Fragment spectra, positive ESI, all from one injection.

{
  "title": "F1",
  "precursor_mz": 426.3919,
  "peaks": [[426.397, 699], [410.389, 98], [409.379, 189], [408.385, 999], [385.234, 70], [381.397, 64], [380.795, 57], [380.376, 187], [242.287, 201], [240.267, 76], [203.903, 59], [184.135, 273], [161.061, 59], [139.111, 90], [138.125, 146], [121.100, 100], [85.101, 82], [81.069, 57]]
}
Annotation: The ion is C26H52NO3+. A better scan would help confirm this. tR 7.7 min.

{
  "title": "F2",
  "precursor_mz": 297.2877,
  "peaks": [[295.232, 74], [282.275, 33], [257.266, 72], [256.264, 999, "C16H34NO+ (loss of C2H3N)"], [256.016, 32], [239.227, 67], [238.255, 28], [233.901, 35], [191.018, 33], [117.956, 63], [97.100, 56, "C7H13+"], [85.090, 51], [84.081, 109, "C5H10N+"], [83.088, 35]]
}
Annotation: Ion formula probably C18H37N2O+. A better scan would help confirm this. tR 7.8 min.

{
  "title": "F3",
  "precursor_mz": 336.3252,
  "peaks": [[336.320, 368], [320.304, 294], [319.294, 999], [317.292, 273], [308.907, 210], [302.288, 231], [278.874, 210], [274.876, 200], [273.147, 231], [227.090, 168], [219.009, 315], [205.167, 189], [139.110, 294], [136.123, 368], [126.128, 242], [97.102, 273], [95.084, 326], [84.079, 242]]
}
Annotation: Ion formula probably C22H42NO+. A better scan would help confirm this. Some main peaks are unassigned, so the spectrum may be mixed. tR 7.8 min.

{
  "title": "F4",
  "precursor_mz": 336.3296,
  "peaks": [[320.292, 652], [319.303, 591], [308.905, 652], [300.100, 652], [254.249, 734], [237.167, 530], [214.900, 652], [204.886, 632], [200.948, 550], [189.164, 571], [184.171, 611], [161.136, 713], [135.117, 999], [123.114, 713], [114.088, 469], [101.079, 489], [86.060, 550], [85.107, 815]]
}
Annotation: The ion is C22H42NO+. A better scan would help confirm this. Some main peaks are unassigned, so the spectrum may be mixed. tR 7.8 min.

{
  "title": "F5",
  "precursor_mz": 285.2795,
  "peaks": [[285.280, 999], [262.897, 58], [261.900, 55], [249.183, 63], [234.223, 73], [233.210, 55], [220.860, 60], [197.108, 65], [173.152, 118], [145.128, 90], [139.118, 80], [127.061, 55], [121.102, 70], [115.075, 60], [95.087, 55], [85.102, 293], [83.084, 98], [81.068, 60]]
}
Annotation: C18H37O2+; most likely C18H36O2 as [M+H]+. No structure assigned. tR 8.0 min.

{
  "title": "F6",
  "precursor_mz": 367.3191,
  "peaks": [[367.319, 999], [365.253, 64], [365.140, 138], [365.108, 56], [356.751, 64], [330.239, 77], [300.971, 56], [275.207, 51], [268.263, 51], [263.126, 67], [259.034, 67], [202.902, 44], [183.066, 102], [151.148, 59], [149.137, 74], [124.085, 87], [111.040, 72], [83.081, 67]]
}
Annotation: Ion formula probably C21H44NaO3+. A better scan would help confirm this. tR 8.0 min.

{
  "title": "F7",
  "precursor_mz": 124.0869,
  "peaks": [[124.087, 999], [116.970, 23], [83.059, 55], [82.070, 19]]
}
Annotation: Ion formula probably C6H10N3+. tR 8.1 min.

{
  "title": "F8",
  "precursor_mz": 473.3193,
  "peaks": [[473.317, 913, "C29H46O3P+ (precursor)"], [471.328, 200], [454.383, 64], [418.254, 343], [417.255, 765, "C25H38O3P+ (loss of C4H8)"], [415.213, 68], [363.212, 111], [362.200, 370], [361.191, 999, "C21H30O3P+"], [326.288, 91], [306.145, 93], [305.129, 656, "C17H22O3P+"], [250.065, 91], [249.068, 531], [248.990, 73], [200.968, 79], [200.945, 66], [200.853, 68]]
}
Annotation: C29H46O3P+; most likely C29H45O3P as [M+H]+. No structure assigned. tR 8.2 min.
Chance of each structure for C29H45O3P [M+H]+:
- CC(C)(C)c1ccc(OP(C)(=O)Oc2ccc(C(C)(C)C)cc2C(C)(C)C)c(C(C)(C)C)c1 0.25
- bis(2,4-ditert-butylphenyl) methyl phosphite, COP(Oc1ccc(C(C)(C)C)cc1C(C)(C)C)Oc1ccc(C(C)(C)C)cc1C(C)(C)C 0.14
- Cc1cc(C(C)(C)C)c(OP(O)Oc2ccc(C(C)(C)C)cc2C(C)(C)C)c(C(C)(C)C)c1 0.11
- something else 0.50

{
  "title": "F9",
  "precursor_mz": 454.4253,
  "peaks": [[454.426, 636, "C28H56NO3+ (precursor)"], [452.388, 130], [438.452, 40], [437.420, 259], [436.418, 999, "C28H54NO2+ (loss of H2O)"], [436.343, 41], [436.273, 50], [409.423, 84], [408.420, 147, "C27H54NO+ (loss of CH2O2)"], [313.125, 60], [270.315, 410, "C18H40N+"], [268.307, 89], [187.037, 42], [185.135, 40], [184.133, 284, "C10H18NO2+"], [166.123, 105, "C10H16NO+"], [139.108, 49], [138.129, 206, "C9H16N+"]]
}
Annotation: Tentatively 10-(octadecylamino)-10-oxodecanoic acid, CCCCCCCCCCCCCCCCCCNC(=O)CCCCCCCCC(=O)O or a related isomer (C28H55NO3, [M+H]+). Class: Fatty Acyls. tR 8.2 min.
Chance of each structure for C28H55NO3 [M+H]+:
- 10-(octadecylamino)-10-oxodecanoic acid, CCCCCCCCCCCCCCCCCCNC(=O)CCCCCCCCC(=O)O 0.63
- something else 0.37

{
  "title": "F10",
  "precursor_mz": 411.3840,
  "peaks": [[394.342, 41], [393.376, 102, "C26H49O2+ (loss of H2O)"], [301.095, 42], [268.270, 36], [267.879, 38], [267.269, 84, "C18H35O+"], [192.085, 46], [184.070, 34], [145.124, 48], [127.109, 128], [123.120, 36], [110.149, 55], [110.105, 205], [109.100, 999, "C8H13+"], [99.119, 39], [97.082, 34], [81.071, 43], [80.947, 34]]
}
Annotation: Ion formula probably C26H51O3+. A better scan would help confirm this. tR 8.2 min.
Chance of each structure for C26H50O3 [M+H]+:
- 4-(oxolan-2-yl)butan-2-yl octadecanoate, CCCCCCCCCCCCCCCCCC(=O)OC(C)CCC1CCCO1 0.08
- 6-(oxiran-2-yl)hexyl octadecanoate, CCCCCCCCCCCCCCCCCC(=O)OCCCCCCC1CO1 0.03
- something else 0.89

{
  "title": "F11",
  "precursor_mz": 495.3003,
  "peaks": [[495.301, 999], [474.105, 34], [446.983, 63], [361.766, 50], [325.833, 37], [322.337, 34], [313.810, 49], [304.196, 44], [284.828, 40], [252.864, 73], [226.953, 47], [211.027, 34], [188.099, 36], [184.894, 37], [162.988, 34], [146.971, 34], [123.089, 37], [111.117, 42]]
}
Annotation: The ion is C29H45NaO3P+. Another ion of the same compound would help confirm this. tR 8.3 min.

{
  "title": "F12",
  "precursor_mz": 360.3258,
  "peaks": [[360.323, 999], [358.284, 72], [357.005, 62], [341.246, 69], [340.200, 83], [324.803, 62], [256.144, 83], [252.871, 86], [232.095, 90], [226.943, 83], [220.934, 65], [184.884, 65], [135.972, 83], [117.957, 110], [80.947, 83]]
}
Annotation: Ion formula probably C22H43NNaO+. Another ion of the same compound would help confirm this. tR 8.3 min.

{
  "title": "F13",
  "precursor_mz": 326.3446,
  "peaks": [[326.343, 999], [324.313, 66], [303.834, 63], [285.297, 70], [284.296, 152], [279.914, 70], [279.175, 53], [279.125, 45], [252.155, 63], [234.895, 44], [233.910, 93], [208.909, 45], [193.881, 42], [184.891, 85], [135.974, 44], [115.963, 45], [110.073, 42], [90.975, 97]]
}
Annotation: Ion formula probably C21H44NO+. A better scan would help confirm this. tR 8.3 min.

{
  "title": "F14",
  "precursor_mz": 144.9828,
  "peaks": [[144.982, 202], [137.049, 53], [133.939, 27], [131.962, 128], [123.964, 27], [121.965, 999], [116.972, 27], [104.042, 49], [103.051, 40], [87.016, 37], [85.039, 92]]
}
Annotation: Likely inorganic or metal-containing ion. tR 8.4 min.

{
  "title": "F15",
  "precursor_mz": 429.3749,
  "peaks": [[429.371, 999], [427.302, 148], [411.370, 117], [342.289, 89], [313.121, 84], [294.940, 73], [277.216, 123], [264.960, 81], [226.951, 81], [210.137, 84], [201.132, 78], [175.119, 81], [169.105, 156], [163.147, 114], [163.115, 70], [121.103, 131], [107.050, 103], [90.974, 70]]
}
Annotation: Ion formula probably C29H49O2+. A better scan would help confirm this. tR 8.4 min.

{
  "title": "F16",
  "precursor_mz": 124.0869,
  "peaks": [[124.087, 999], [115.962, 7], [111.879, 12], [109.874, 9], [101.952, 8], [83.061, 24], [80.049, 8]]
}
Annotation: Ion formula probably C6H10N3+. tR 8.4 min.

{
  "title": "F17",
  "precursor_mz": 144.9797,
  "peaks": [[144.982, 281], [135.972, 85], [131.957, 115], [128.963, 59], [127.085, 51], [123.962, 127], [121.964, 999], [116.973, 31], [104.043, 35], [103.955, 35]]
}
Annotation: Likely inorganic or metal-containing ion. tR 8.4 min.

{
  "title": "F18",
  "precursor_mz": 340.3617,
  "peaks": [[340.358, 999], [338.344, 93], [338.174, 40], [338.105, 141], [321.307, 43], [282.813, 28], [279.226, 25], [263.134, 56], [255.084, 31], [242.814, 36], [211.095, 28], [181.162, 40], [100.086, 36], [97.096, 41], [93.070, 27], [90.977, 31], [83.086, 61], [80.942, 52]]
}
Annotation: Small ions: 100.086 C4H10N3+, 93.070 C7H9+, 83.086 C6H11+. tR 8.5 min.

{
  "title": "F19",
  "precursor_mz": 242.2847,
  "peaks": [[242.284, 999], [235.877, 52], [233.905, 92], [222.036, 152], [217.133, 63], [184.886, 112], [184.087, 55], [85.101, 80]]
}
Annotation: The ion is C16H36N+. tR 8.5 min.

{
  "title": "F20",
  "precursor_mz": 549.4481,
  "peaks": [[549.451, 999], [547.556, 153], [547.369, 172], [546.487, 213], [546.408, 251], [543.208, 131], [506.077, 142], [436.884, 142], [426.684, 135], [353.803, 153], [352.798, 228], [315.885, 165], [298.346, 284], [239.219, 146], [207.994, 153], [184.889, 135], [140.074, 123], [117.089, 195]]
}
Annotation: Ion formula probably C32H62NaO5+. Another ion of the same compound would help confirm this. Some main peaks are unassigned, so the spectrum may be mixed. tR 8.7 min.

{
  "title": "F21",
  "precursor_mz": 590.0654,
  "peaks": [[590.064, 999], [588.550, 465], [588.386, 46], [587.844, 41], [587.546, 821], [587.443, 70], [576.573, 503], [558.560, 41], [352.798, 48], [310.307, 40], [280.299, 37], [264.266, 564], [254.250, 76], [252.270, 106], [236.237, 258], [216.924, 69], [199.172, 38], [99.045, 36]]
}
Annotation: Likely inorganic or metal-containing ion. A better scan would help confirm this. tR 8.8 min.

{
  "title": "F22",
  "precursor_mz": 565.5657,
  "peaks": [[565.567, 950, "C36H73N2O2+ (precursor)"], [563.411, 108], [530.528, 77, "C36H68NO+ (loss of H2O + NH3)"], [472.751, 73], [346.788, 80], [327.336, 113, "C20H43N2O+"], [311.314, 343], [311.233, 73], [310.312, 999, "C20H40NO+"], [309.332, 402], [299.306, 303, "C18H39N2O+"], [299.266, 73], [283.283, 170], [282.280, 840, "C18H36NO+"], [281.298, 254], [245.235, 80], [217.093, 73], [90.976, 128]]
}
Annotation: Tentatively N-[2-(hexadecanoylamino)ethyl]octadecanamide, CCCCCCCCCCCCCCCCCC(=O)NCCNC(=O)CCCCCCCCCCCCCCC or a related isomer (C36H72N2O2, [M+H]+). A better scan would help confirm this. tR 8.8 min.
Chance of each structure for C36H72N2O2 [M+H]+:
- N-[2-(hexadecanoylamino)ethyl]octadecanamide, CCCCCCCCCCCCCCCCCC(=O)NCCNC(=O)CCCCCCCCCCCCCCC 0.69
- something else 0.31

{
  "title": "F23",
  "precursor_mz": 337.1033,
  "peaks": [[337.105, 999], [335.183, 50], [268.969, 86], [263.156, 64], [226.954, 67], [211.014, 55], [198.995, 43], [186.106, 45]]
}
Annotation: Ion formula probably C18H18NaO5+. A better scan would help confirm this. tR 8.9 min.

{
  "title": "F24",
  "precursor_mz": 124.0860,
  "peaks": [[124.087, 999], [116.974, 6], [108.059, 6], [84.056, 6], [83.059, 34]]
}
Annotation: Ion formula probably C6H10N3+. A better scan would help confirm this. tR 8.9 min.

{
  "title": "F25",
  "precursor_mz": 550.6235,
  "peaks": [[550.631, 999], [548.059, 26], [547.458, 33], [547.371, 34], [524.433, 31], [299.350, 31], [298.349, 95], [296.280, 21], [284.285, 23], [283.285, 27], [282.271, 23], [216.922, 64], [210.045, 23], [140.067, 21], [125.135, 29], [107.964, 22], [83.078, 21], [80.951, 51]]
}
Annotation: No confident match or formula. tR 8.9 min.

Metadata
Sample origin: Homo sapiens
Mass spectrometer: impact
Clinical group: healthy
Time: day 24
Extract: ethanol-water (9:1)
Material: feces
Method: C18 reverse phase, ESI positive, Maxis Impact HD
Title: Malawi Legume Study
Keywords: Stool, metabolomics
